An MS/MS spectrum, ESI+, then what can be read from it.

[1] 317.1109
130.066 39
144.083 16
146.060 44 C9H8NO+ (loss of C5H10NNaO4)
152.030 8
159.067 15 C10H9NO+•
159.092 28 C10H11N2+ (loss of C4H7NaO5)
169.075 20 C11H9N2+ (loss of C3H9NaO5)
170.061 18 C11H8NO+ (loss of C3H10NNaO4)
171.094 8
176.095 9
188.071 100 C11H10NO2+ (loss of C3H8NNaO3)
205.098 8 C11H13N2O2+ (loss of C3H5NaO3)
211.088 10
216.102 11 C13H14NO2+ (loss of CH4NNaO3)
216.125 48 C13H16N2O+•
243.077 14 C13H11N2O3+ (loss of CH7NaO2)
260.101 13
299.094 8
Annotation: [M+Na]+ of C14H18N2O5; best candidate, uncertain: Glutamylphenylalanine, NC(CCC(=O)NC(Cc1ccccc1)C(=O)O)C(=O)O. Likely class: Carboxylic acids and derivatives. Another ion of the same compound would help confirm this. (p = 0.63). RT = 1.5 min

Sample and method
Source given for the study: food metagenome
MS platform: maXis
This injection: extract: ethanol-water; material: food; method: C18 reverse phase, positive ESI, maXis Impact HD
Data set: GFOP - Food - Plate1-26;28
Tags: Food, Global FoodOmics, GFOP, Beverage
MassIVE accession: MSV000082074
